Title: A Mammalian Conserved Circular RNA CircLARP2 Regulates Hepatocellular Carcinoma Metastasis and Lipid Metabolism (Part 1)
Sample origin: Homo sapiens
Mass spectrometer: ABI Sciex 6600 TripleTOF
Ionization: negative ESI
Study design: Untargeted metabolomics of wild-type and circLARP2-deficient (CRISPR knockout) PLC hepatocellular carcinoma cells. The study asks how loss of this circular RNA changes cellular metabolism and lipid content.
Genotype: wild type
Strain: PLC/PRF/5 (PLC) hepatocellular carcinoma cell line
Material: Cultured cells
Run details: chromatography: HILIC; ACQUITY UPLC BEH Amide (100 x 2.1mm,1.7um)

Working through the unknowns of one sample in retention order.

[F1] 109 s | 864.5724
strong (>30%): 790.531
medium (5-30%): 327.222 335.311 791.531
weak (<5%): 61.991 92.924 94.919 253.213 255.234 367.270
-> Tentatively the lipid PC 38:6 (C46H80NO8P, [M+CH3COO]-).
Assigned peaks: 790.531 = C45H77NO8P- loss of C3H6O2

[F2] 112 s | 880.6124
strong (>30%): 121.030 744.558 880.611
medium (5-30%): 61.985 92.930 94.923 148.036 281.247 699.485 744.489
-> Ion formula probably C49H87NO10P-. A better scan would help confirm this. The spectrum may be mixed.
Assigned peaks: 880.611 = precursor; 744.489 = C39H71NO10P-; 281.247 = C18H33O2-; 121.030 = C7H5O2-

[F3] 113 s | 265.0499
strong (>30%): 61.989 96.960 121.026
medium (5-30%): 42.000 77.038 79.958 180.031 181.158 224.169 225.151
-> Formula candidates: C8H13N2O6S-, score 0.23. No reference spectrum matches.

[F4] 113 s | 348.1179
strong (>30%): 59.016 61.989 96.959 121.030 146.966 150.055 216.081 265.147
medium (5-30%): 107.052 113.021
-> Ion formula probably C16H18N3O6-. A better scan would help confirm this. Much of the strong signal is not assigned to this ion.

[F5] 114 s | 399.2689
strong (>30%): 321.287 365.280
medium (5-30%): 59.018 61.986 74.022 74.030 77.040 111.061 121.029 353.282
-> Precursor loses H2S to 365.280. Low-mass fragments fit 77.040 C6H5-. No confident formula. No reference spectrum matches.

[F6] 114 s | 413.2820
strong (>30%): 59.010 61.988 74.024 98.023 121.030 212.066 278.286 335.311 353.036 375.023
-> Low-mass fragments fit 74.024 C2H4NO2-. No confident formula. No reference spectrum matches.

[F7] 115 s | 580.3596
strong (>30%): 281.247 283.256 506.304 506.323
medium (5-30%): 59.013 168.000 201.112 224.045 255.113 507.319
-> Ion formula probably C28H55NO9P-. A better scan would help confirm this.
Assigned peaks: 506.323 = C25H49NO7P- loss of C3H6O2; 281.247 = C18H33O2-; 201.112 = C10H17O4-; 59.013 = C2H3O2-

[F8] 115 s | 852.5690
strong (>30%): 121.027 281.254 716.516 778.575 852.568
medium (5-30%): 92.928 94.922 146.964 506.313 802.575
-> Ion formula probably C47H83NO10P-.
Assigned peaks: 852.568 = precursor; 778.575 = C45H81NO7P- loss of C2H2O3

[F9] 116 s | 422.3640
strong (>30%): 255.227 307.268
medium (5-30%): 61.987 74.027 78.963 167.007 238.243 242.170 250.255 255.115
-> Ion formula probably C26H48NO3-. A better scan would help confirm this. Much of the strong signal is not assigned to this ion.

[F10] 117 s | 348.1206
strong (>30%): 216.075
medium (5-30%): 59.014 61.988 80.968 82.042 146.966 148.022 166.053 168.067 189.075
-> Ion formula probably C16H18N3O6-. A better scan would help confirm this.
Assigned peaks: 168.067 = C8H10NO3-; 59.014 = C2H3O2-

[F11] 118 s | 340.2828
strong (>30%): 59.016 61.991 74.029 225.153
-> Ion formula probably C20H38NO3-. A better scan would help confirm this. Much of the strong signal is not assigned to this ion. The spectrum may be mixed.

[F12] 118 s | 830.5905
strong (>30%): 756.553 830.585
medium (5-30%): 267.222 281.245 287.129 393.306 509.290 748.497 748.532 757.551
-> Composition C45H85NO10P-; not identified further.
Assigned peaks: 830.585 = precursor; 756.553 = C42H79NO8P- loss of C3H6O2; 509.290 = C24H46O9P-

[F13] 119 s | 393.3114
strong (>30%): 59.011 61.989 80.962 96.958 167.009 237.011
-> Ion formula probably C21H46O4P-. May be an in-source fragment. Much of the strong signal is not assigned to this ion. The spectrum may be mixed.

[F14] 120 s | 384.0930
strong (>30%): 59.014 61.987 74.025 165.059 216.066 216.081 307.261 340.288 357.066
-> Ion formula probably C16H19ClN3O6-. This ion alone may not settle the call.
Assigned peaks: 216.081 = C10H15ClNO2-; 74.025 = C2H4NO2-; 59.014 = C2H3O2-

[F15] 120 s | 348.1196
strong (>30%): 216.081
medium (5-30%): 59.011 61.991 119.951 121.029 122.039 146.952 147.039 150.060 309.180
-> Ion formula probably C16H18N3O6-. A better scan would help confirm this. The spectrum may be mixed.
Assigned peaks: 121.029 = C7H5O2-
